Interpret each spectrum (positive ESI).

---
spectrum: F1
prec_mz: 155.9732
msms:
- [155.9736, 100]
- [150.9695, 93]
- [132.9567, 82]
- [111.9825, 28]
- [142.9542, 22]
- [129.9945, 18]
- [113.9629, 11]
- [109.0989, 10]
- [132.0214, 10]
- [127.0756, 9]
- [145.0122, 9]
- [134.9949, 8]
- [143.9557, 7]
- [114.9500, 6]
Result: Reads as inorganic or metal-containing ion. Estimated probability 0.80. Elutes at 0.7 min.

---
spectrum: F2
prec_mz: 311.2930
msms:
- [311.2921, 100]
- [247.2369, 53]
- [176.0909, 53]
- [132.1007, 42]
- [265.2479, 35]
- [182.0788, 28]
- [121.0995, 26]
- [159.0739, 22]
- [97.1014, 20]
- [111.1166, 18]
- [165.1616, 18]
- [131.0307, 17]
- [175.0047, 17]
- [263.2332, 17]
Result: By mass alone: 111.1166 C8H15+, 97.1014 C7H13+. Elutes at 0.5 min.

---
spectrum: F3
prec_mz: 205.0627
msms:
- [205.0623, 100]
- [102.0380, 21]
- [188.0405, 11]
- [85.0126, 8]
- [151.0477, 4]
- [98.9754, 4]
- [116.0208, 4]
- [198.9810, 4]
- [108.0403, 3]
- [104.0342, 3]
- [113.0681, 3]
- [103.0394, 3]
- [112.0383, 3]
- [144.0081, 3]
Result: C7H13N2O3S+; most likely C7H12N2O3S as [M+H]+. No structure assigned. Elutes at 0.6 min.

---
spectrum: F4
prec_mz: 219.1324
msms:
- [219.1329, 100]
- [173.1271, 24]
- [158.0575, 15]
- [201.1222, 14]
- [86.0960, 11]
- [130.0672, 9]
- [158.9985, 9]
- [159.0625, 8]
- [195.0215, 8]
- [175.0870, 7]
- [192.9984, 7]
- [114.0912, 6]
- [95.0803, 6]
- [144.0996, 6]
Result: The ion is C9H19N2O4+. This scan alone may not settle the call. Elutes at 0.5 min.

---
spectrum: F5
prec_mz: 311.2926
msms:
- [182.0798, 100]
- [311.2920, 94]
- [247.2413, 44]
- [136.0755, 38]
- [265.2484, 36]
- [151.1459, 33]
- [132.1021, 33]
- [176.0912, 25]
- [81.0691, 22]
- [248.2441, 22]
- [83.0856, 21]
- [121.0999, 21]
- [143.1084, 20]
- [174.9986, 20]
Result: Best ion formula, uncertain: C20H39O2+. Much of the strong signal is not assigned to this ion. Elutes at 0.5 min.

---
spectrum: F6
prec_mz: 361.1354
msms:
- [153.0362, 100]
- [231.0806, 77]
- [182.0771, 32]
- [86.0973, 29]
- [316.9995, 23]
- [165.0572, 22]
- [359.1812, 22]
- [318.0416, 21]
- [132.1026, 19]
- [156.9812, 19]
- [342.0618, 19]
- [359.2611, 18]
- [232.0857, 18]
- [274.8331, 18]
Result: By mass alone: 132.1026 C6H14NO2+, 86.0973 C5H12N+. Possible markers: 86.0973 (leucine or isoleucine immonium). Elutes at 0.6 min.

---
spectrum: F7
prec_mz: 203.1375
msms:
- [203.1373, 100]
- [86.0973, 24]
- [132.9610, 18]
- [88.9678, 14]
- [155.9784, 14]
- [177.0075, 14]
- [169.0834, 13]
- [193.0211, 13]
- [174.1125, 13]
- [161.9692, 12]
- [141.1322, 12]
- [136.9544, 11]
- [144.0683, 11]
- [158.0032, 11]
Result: The ion is C9H19N2O3+. This scan alone may not settle the call. Elutes at 0.7 min.

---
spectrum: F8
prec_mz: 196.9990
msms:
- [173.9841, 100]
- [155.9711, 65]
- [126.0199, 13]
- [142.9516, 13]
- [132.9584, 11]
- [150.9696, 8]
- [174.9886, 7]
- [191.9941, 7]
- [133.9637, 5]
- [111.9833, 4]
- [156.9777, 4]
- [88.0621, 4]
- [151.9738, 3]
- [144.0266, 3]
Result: Reads as inorganic or metal-containing ion. Estimated probability 0.80. Elutes at 0.7 min.

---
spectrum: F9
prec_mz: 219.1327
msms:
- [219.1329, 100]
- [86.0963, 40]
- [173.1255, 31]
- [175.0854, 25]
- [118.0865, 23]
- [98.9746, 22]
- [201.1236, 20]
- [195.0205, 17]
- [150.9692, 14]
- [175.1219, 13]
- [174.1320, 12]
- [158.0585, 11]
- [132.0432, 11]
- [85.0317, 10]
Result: Best ion formula, uncertain: C9H19N2O4+. Elutes at 0.5 min.

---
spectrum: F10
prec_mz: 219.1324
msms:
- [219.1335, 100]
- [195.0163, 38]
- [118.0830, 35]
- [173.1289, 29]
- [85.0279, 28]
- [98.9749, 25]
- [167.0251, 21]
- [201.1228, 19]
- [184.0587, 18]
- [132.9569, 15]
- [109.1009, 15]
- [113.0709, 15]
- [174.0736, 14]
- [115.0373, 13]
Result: The ion is C9H19N2O4+. This scan alone may not settle the call. Elutes at 0.7 min.

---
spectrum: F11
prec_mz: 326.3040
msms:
- [311.2936, 100]
- [263.2384, 57, "C18H31O+ loss of C2H9NO"]
- [265.2511, 43, "C18H33O+ loss of C2H7NO"]
- [309.2741, 42, "C20H37O2+ loss of NH3"]
- [245.2242, 34, "C18H29+ loss of C2H11NO2"]
- [247.2398, 20, "C18H31+ loss of C2H9NO2"]
- [187.1071, 17]
- [109.0991, 16, "C8H13+"]
- [111.1141, 14]
- [312.2981, 14]
- [83.0877, 13]
- [95.0866, 13, "C7H11+"]
- [213.0815, 13]
- [177.1617, 13, "C13H21+"]
Result: The ion is C20H40NO2+. Estimated probability 0.95. Elutes at 0.7 min.

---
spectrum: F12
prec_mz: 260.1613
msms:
- [147.0756, 100, "C5H11N2O3+"]
- [86.0959, 55, "C5H12N+"]
- [260.1587, 37, "C11H22N3O4+ (precursor)"]
- [98.9759, 21]
- [130.0498, 21, "C5H8NO3+"]
- [132.0997, 20, "C6H14NO2+"]
- [209.0583, 19]
- [177.0378, 18]
- [163.0727, 17]
- [171.1122, 15, "C8H15N2O2+ loss of C3H7NO2"]
- [133.0491, 15, "C5H9O4+"]
- [175.9842, 15]
- [150.9685, 14]
- [175.0567, 14]
Result: C11H22N3O4+; most likely C11H21N3O4 as [M+H]+. No structure assigned. This scan alone may not settle the call. Estimated probability 0.90. Elutes at 0.6 min.
Candidates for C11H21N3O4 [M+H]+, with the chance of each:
- Gln-Ile, CCC(C)C(NC(=O)C(N)CCC(N)=O)C(=O)O (0.06)
- Gln-Leu, CC(C)CC(NC(=O)C(N)CCC(N)=O)C(=O)O (0.05)
- other (0.89)

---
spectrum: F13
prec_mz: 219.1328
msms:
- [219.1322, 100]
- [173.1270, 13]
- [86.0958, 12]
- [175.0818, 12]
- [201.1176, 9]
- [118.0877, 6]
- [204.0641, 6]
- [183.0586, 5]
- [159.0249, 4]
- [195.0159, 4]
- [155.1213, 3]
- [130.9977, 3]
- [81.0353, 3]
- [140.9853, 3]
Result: Best ion formula, uncertain: C9H19N2O4+. Elutes at 0.5 min.

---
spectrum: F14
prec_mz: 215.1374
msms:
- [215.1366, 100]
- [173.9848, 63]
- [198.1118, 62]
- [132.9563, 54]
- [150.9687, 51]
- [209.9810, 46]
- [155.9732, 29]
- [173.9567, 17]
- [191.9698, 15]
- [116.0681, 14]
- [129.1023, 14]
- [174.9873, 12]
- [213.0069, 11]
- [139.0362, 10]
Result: Best ion formula, uncertain: C10H19N2O3+. This scan alone may not settle the call. Much of the strong signal is not assigned to this ion. Elutes at 0.7 min.

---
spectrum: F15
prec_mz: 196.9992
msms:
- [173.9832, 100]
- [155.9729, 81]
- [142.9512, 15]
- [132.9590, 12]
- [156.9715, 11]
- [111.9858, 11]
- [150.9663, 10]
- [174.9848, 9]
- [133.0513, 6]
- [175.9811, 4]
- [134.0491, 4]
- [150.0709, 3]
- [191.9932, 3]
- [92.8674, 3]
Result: Reads as inorganic or metal-containing ion. Estimated probability 0.80. Elutes at 0.7 min.

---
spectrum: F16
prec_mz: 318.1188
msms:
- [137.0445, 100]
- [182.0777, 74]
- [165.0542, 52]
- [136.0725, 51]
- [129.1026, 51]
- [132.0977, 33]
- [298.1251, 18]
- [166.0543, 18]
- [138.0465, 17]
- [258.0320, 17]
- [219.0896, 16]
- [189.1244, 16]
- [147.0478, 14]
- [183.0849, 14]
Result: No confident match or formula. Elutes at 0.5 min.

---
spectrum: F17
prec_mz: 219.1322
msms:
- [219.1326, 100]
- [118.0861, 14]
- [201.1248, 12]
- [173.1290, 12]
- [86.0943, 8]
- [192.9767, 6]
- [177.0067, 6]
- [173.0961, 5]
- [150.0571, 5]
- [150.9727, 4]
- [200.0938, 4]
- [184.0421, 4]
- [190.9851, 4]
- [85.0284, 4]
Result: Best ion formula, uncertain: C9H19N2O4+. Elutes at 0.6 min.

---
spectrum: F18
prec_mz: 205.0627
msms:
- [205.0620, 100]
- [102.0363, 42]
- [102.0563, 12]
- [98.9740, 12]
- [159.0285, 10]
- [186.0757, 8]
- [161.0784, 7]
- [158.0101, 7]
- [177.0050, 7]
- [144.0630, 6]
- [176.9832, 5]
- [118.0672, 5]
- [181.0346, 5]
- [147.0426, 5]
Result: The ion is C7H13N2O3S+. This scan alone may not settle the call. Elutes at 0.6 min.

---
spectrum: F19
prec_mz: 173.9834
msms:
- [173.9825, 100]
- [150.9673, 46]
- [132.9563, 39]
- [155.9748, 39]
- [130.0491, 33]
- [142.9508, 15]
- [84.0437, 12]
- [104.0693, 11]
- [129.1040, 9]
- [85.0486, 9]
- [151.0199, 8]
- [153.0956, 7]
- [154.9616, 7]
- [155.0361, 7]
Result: Best ion formula, uncertain: C5H4NO4S+. This scan alone may not settle the call. Elutes at 0.7 min.

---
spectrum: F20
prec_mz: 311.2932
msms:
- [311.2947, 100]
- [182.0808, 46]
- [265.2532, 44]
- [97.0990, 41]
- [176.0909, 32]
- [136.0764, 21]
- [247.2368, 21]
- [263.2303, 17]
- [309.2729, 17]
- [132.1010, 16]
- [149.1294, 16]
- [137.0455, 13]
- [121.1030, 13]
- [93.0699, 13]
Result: Precursor loses C2H6O to 265.2532. By mass alone: 97.0990 C7H13+, 93.0699 C7H9+. Elutes at 0.5 min.

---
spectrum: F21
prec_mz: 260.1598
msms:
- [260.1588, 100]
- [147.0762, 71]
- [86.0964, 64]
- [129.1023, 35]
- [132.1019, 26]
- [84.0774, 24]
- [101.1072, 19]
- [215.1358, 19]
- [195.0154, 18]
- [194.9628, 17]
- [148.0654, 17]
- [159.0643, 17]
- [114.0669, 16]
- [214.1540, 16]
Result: Best ion formula, uncertain: C11H22N3O4+. Elutes at 0.6 min.

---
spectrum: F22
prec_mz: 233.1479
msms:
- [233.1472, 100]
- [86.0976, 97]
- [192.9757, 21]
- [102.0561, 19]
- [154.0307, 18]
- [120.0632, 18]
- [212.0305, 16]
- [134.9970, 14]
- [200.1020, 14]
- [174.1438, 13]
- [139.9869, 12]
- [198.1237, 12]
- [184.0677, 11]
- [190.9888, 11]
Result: Best ion formula, uncertain: C10H21N2O4+. Elutes at 0.7 min.

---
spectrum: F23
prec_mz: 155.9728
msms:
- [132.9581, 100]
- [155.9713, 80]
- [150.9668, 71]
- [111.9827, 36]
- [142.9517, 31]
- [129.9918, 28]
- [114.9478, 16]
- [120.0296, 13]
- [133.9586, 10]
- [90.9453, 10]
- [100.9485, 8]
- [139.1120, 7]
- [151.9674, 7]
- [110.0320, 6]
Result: Reads as inorganic or metal-containing ion. Estimated probability 0.80. Elutes at 0.7 min.

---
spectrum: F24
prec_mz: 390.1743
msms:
- [182.0801, 100, "C9H12NO3+"]
- [165.0542, 21, "C9H9O3+"]
- [136.0759, 17, "C8H10NO+"]
- [183.0828, 12]
- [147.0427, 12, "C9H7O2+"]
- [123.0463, 9]
- [388.2634, 9]
- [149.0244, 7]
- [203.1027, 6]
- [175.1129, 4]
- [165.0273, 4]
- [181.0002, 4]
- [237.0709, 4]
- [260.1619, 4]
Result: Best ion formula, uncertain: C17H28NO9+. Estimated probability 0.56. Elutes at 0.6 min.

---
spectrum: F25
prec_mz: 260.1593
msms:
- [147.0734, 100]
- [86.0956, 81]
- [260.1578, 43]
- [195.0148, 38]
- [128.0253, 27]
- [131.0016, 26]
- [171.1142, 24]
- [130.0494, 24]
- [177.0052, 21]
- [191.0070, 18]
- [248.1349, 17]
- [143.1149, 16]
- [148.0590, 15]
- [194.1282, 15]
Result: Best ion formula, uncertain: C11H22N3O4+. This scan alone may not settle the call. Elutes at 0.7 min.

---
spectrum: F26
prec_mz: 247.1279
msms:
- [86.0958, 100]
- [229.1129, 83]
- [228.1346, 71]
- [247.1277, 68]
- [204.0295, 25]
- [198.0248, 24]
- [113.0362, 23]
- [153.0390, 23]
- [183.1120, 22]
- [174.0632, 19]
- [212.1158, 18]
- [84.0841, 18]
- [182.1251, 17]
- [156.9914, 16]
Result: Best ion formula, uncertain: C10H19N2O5+. This scan alone may not settle the call. Much of the strong signal is not assigned to this ion. Elutes at 0.6 min.

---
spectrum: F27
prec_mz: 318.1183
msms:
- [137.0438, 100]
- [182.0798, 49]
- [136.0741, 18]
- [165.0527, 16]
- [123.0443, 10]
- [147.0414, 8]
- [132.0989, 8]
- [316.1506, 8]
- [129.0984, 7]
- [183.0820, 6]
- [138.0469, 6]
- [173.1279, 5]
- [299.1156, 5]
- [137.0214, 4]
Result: Not annotated. Elutes at 0.5 min.

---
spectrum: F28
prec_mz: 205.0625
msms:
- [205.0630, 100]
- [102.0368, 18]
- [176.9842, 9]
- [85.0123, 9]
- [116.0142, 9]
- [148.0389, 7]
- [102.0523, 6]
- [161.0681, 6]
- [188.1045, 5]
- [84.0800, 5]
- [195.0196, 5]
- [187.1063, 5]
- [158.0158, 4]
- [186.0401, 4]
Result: The ion is C7H13N2O3S+. This scan alone may not settle the call. Elutes at 0.6 min.

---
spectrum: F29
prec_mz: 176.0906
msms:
- [176.0904, 100, "C7H14NO4+ (precursor)"]
- [130.0854, 43, "C6H12NO2+ loss of CH2O2"]
- [130.0484, 40, "C5H8NO3+ loss of C2H6O"]
- [84.0442, 22, "C4H6NO+ loss of C3H8O3"]
- [159.0728, 9]
- [131.0294, 5]
- [158.0802, 3, "C7H12NO3+ loss of H2O"]
- [129.1029, 3]
- [131.0512, 3]
- [102.0535, 3, "C4H8NO2+ loss of C3H6O2"]
- [84.9571, 2]
- [116.9704, 2]
- [85.0462, 2]
- [118.0832, 2]
Result: Tentatively Poly(gamma-ethyl L-glutamate), CCOC(=O)CCC(N)C(=O)O (C7H13NO4, [M+H]+). Class: Carboxylic acids and derivatives. Estimated probability 0.68. Elutes at 0.5 min.
Candidates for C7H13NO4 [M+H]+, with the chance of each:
- Poly(gamma-ethyl L-glutamate), CCOC(=O)CCC(N)C(=O)O (0.68)
- other (0.32)

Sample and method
Sample origin: Mus musculus
MS platform: maXis
Preparation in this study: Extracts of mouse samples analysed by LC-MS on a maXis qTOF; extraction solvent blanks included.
Run details: genotype: wild type; model: MUP-uPA
Project: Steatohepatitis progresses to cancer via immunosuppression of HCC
